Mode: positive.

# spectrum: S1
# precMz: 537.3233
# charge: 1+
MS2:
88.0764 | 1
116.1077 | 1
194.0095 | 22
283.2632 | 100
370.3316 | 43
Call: C29H49N2O3S2+; most likely C29H48N2O3S2 as [M+H]+. No structure assigned. Confidence 0.72. tR 77.0 min.
Candidates for C29H48N2O3S2 [M+H]+, with the chance of each: CCCCCCCCCCCCCCCC(=O)OCCN(CCO)CCSc1nc2ccccc2s1 (in silico) 0.23; not listed 0.77
Fragment ions: 194.0095 = C9H8NS2+; 283.2632 = C18H35O2+; 370.3316 = C22H44NO3+

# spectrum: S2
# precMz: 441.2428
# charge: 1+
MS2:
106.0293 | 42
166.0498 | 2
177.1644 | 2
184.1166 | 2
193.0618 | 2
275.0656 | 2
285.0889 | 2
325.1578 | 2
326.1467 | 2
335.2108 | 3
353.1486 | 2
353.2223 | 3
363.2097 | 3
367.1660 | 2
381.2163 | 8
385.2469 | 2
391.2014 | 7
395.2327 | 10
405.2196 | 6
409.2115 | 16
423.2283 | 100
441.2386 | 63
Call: C25H33N2O5+; most likely C25H32N2O5 as [M+H]+. No structure assigned. Confidence 0.72. tR 77.2 min.
Fragment ions: 106.0293 = C6H4NO+; 381.2163 = C23H29N2O3+ (C2H4O2 lost); 391.2014 = C24H27N2O3+ (CH6O2 lost); 395.2327 = C24H31N2O3+ (CH2O2 lost); 405.2196 = C25H29N2O3+ (2 H2O lost); 409.2115 = C24H29N2O4+ (CH4O lost); 423.2283 = C25H31N2O4+ (H2O lost); 441.2386 = C25H33N2O5+ (precursor)

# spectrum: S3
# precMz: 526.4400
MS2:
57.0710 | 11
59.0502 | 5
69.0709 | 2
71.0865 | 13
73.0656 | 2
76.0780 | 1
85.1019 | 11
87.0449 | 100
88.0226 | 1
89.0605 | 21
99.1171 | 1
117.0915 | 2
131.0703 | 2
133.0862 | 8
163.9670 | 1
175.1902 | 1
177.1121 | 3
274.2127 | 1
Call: By mass alone: 89.0605 C4H9O2+, 87.0449 C4H7O2+, 85.1019 C6H13+, 71.0865 C5H11+. Formula: undetermined. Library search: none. tR 77.1 min.

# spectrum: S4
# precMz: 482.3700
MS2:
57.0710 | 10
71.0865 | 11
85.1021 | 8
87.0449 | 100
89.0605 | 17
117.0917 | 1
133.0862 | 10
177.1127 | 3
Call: Tentatively CCCCCCCCCCOCCOCCOCCOCCOCCOCCOC(C)=O or a related isomer (C24H48O8, [M+NH4]+). Confidence 0.69. tR 77.2 min.
Candidates for C24H48O8 [M+NH4]+, with the chance of each: CCCCCCCCCCOCCOCCOCCOCCOCCOCCOC(C)=O 0.69; not listed 0.31
Fragment ions: 57.0710 = C4H9+; 71.0865 = C5H11+; 85.1021 = C6H13+; 87.0449 = C4H7O2+; 89.0605 = C4H9O2+; 133.0862 = C6H13O3+

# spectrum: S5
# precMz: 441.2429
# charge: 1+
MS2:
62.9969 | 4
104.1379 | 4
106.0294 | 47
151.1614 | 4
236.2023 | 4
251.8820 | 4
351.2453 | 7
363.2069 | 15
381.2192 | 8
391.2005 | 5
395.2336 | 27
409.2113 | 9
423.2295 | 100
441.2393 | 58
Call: Ion formula probably C25H33N2O5+. Confidence 0.85. tR 77.2 min.
Fragment ions: 106.0294 = C6H4NO+; 236.2023 = C15H26NO+; 351.2453 = C23H31N2O+ (C2H2O4 lost); 363.2069 = C23H27N2O2+ (C2H6O3 lost); 381.2192 = C23H29N2O3+ (C2H4O2 lost); 391.2005 = C24H27N2O3+ (CH6O2 lost); 395.2336 = C24H31N2O3+ (CH2O2 lost); 409.2113 = C24H29N2O4+ (CH4O lost); 423.2295 = C25H31N2O4+ (H2O lost); 441.2393 = C25H33N2O5+ (precursor)

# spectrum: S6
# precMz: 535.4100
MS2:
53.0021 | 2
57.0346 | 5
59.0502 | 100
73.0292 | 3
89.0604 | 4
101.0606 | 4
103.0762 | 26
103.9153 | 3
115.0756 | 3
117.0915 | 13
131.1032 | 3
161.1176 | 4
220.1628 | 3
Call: By mass alone: 117.0915 C6H13O2+, 103.0762 C5H11O2+, 59.0502 C3H7O+. Formula: undetermined. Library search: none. tR 77.1 min.

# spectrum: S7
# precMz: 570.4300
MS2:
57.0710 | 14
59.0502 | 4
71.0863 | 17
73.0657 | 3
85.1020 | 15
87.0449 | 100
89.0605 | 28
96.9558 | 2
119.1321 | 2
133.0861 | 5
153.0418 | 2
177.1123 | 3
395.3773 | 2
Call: By mass alone: 89.0605 C4H9O2+, 87.0449 C4H7O2+, 85.1020 C6H13+, 71.0863 C5H11+, 57.0710 C4H9+. Tentative formulas, best first: C34H56N3O4+ 0.17. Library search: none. tR 77.0 min.

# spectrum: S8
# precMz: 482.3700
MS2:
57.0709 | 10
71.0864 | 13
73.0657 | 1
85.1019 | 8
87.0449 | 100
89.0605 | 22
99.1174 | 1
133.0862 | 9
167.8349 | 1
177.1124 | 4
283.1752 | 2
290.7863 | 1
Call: Tentatively CCCCCCCCCCOCCOCCOCCOCCOCCOCCOC(C)=O or a related isomer (C24H48O8, [M+NH4]+). Confidence 0.69. tR 77.2 min.
Candidates for C24H48O8 [M+NH4]+, with the chance of each: CCCCCCCCCCOCCOCCOCCOCCOCCOCCOC(C)=O 0.69; not listed 0.31
Fragment ions: 57.0709 = C4H9+; 71.0864 = C5H11+; 85.1019 = C6H13+; 87.0449 = C4H7O2+; 89.0605 = C4H9O2+; 133.0862 = C6H13O3+

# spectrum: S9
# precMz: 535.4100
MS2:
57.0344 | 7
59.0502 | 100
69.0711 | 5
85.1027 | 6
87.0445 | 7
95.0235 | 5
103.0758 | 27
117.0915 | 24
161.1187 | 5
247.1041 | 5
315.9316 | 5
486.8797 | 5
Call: By mass alone: 117.0915 C6H13O2+, 103.0758 C5H11O2+, 95.0235 C4H3N2O+, 87.0445 C4H7O2+, 59.0502 C3H7O+, 57.0344 C3H5O+. Formula: undetermined. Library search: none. tR 77.1 min.

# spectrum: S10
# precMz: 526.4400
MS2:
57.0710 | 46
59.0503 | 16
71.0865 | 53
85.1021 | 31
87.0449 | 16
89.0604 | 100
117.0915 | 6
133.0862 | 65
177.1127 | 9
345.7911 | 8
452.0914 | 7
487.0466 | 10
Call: By mass alone: 117.0915 C6H13O2+, 89.0604 C4H9O2+, 87.0449 C4H7O2+, 85.1021 C6H13+, 71.0865 C5H11+. Formula: undetermined. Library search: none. tR 77.2 min.

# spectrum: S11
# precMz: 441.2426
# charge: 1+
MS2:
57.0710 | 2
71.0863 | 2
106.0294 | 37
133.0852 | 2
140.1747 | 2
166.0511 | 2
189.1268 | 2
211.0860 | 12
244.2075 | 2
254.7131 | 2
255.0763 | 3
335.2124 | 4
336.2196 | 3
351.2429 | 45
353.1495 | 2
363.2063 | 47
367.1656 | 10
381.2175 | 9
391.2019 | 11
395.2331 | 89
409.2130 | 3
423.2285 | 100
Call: C25H33N2O5+; most likely C25H32N2O5 as [M+H]+. No structure assigned. Confidence 0.76. tR 77.0 min.
Fragment ions: 106.0294 = C6H4NO+; 211.0860 = C13H11N2O+; 351.2429 = C23H31N2O+ (C2H2O4 lost); 363.2063 = C23H27N2O2+ (C2H6O3 lost); 367.1656 = C21H23N2O4+ (C4H10O lost); 381.2175 = C23H29N2O3+ (C2H4O2 lost); 391.2019 = C24H27N2O3+ (CH6O2 lost); 395.2331 = C24H31N2O3+ (CH2O2 lost); 423.2285 = C25H31N2O4+ (H2O lost)

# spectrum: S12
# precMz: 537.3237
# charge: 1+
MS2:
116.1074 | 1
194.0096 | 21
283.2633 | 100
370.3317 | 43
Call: C29H49N2O3S2+; most likely C29H48N2O3S2 as [M+H]+. No structure assigned. Confidence 0.72. tR 77.0 min.
Candidates for C29H48N2O3S2 [M+H]+, with the chance of each: CCCCCCCCCCCCCCCC(=O)OCCN(CCO)CCSc1nc2ccccc2s1 (in silico) 0.23; not listed 0.77
Fragment ions: 194.0096 = C9H8NS2+; 283.2633 = C18H35O2+; 370.3317 = C22H44NO3+

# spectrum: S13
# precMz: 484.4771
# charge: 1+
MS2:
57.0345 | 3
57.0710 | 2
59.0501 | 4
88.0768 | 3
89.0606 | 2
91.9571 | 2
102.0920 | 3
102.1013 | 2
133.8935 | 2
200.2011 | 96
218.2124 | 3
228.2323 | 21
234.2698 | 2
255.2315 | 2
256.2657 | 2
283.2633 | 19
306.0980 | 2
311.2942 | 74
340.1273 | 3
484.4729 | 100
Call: Ion formula probably C30H62NO3+. This scan alone may not settle the call. Confidence 0.52. tR 77.0 min.
Fragment ions: 59.0501 = C3H7O+; 200.2011 = C12H26NO+; 228.2323 = C14H30NO+; 283.2633 = C18H35O2+; 311.2942 = C20H39O2+; 484.4729 = C30H62NO3+ (precursor)

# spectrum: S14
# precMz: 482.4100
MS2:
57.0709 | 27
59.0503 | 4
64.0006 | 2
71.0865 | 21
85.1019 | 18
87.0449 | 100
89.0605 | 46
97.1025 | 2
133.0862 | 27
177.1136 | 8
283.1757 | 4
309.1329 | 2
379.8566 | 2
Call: Ion formula probably C25H56NO7+. This scan alone may not settle the call. Confidence 0.63. tR 77.2 min.
Candidates for C25H52O7 [M+NH4]+, with the chance of each: CCCCCCCCCCCCCOCCOCCOCCOCCOCCOCCO 0.19; CC(C)CCCCCCCCCCOCCOCCOCCOCCOCCOCCO 0.06; not listed 0.75
Fragment ions: 57.0709 = C4H9+; 71.0865 = C5H11+; 85.1019 = C6H13+; 87.0449 = C4H7O2+; 283.1757 = C12H27O7+

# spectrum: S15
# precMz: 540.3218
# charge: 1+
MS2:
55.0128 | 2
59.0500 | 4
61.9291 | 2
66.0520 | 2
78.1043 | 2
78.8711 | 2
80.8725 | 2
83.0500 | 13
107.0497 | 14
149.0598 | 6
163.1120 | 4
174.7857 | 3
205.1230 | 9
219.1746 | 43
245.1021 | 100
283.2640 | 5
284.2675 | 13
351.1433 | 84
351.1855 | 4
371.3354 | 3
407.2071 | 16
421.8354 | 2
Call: C28H46NO9+; most likely C28H42O9 as [M+NH4]+. No structure assigned. Confidence 0.80. tR 77.0 min.
Candidates for C28H42O9 [M+NH4]+, with the chance of each: CC(=O)OCC(COC(C)=O)(COC(C)=O)COC(=O)CCc1cc(C(C)(C)C)c(O)c(C(C)(C)C)c1 (in silico) 0.20; not listed 0.80
Fragment ions: 83.0500 = C5H7O+; 107.0497 = C7H7O+; 149.0598 = C9H9O2+; 163.1120 = C11H15O+; 205.1230 = C13H17O2+; 219.1746 = C15H23O+; 245.1021 = C11H17O6+; 283.2640 = C18H35O2+; 351.1433 = C18H23O7+; 407.2071 = C22H31O7+

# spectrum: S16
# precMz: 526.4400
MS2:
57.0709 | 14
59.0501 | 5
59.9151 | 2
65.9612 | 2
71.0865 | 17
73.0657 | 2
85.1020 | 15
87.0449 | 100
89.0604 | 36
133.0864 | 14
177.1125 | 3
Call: By mass alone: 133.0864 C6H13O3+, 89.0604 C4H9O2+, 87.0449 C4H7O2+, 85.1020 C6H13+, 71.0865 C5H11+, 57.0709 C4H9+. Formula: undetermined. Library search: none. tR 77.1 min.

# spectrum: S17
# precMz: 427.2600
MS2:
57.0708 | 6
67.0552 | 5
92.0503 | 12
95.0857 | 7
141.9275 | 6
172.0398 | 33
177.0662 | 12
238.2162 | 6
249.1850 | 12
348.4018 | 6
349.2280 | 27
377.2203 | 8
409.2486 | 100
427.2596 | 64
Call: Ion formula probably C25H35N2O4+. Confidence 0.80. tR 77.1 min.
Fragment ions: 57.0708 = C4H9+; 67.0552 = C5H7+; 92.0503 = C6H6N+; 95.0857 = C7H11+; 172.0398 = C10H6NO2+; 177.0662 = C9H9N2O2+; 238.2162 = C15H28NO+; 249.1850 = C16H25O2+; 349.2280 = C23H29N2O+ (C2H6O3 lost); 409.2486 = C25H33N2O3+ (H2O lost); 427.2596 = C25H35N2O4+ (precursor)

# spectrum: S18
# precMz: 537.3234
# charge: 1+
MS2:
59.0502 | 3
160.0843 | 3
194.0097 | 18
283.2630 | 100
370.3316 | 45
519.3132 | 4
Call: C29H49N2O3S2+; most likely C29H48N2O3S2 as [M+H]+. No structure assigned. Confidence 0.72. tR 77.1 min.
Candidates for C29H48N2O3S2 [M+H]+, with the chance of each: CCCCCCCCCCCCCCCC(=O)OCCN(CCO)CCSc1nc2ccccc2s1 (in silico) 0.23; not listed 0.77
Fragment ions: 194.0097 = C9H8NS2+; 283.2630 = C18H35O2+; 370.3316 = C22H44NO3+

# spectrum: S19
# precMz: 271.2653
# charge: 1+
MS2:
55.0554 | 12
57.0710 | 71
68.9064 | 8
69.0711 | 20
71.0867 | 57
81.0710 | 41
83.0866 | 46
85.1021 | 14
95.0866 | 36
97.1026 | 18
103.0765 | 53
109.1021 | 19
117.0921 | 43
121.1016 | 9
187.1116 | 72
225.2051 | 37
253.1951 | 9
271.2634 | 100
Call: C17H35O2+; most likely C17H34O2 as [M+H]+. No structure assigned. This scan alone may not settle the call. Confidence 0.92. tR 77.2 min.
Fragment ions: 57.0710 = C4H9+; 71.0867 = C5H11+; 81.0710 = C6H9+; 83.0866 = C6H11+; 85.1021 = C6H13+; 95.0866 = C7H11+; 103.0765 = C5H11O2+; 109.1021 = C8H13+; 117.0921 = C6H13O2+; 121.1016 = C9H13+; 271.2634 = C17H35O2+ (precursor)

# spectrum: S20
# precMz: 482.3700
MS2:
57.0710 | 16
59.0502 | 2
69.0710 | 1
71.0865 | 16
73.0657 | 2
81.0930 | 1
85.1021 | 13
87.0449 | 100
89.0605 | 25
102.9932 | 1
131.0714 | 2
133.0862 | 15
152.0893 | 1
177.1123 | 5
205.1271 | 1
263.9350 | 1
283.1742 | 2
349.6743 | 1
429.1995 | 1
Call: Tentatively CCCCCCCCCCOCCOCCOCCOCCOCCOCCOC(C)=O or a related isomer (C24H48O8, [M+NH4]+). Confidence 0.69. tR 77.2 min.
Candidates for C24H48O8 [M+NH4]+, with the chance of each: CCCCCCCCCCOCCOCCOCCOCCOCCOCCOC(C)=O 0.69; not listed 0.31
Fragment ions: 57.0710 = C4H9+; 71.0865 = C5H11+; 85.1021 = C6H13+; 87.0449 = C4H7O2+; 89.0605 = C4H9O2+; 133.0862 = C6H13O3+; 177.1123 = C8H17O4+

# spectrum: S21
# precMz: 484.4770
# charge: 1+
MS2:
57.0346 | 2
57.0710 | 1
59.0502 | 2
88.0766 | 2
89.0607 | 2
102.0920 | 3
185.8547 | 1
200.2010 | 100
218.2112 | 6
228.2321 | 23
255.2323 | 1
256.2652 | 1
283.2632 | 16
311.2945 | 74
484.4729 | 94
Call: Ion formula probably C30H62NO3+. This scan alone may not settle the call. Confidence 0.76. tR 77.0 min.
Fragment ions: 200.2010 = C12H26NO+; 218.2112 = C12H28NO2+; 228.2321 = C14H30NO+; 283.2632 = C18H35O2+; 311.2945 = C20H39O2+; 484.4729 = C30H62NO3+ (precursor)

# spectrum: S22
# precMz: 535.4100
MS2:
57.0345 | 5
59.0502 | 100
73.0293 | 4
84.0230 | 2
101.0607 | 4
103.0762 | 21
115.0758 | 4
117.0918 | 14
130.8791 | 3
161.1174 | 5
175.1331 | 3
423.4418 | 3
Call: By mass alone: 117.0918 C6H13O2+, 103.0762 C5H11O2+, 59.0502 C3H7O+, 57.0345 C3H5O+. Formula: undetermined. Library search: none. tR 77.0 min.

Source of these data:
Species: Streptomyces coelicolor
MS platform: Diones UltiMate 3000
Preparation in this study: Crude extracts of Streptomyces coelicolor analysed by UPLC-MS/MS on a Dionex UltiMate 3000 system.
Title: Streptomyces data August 2019
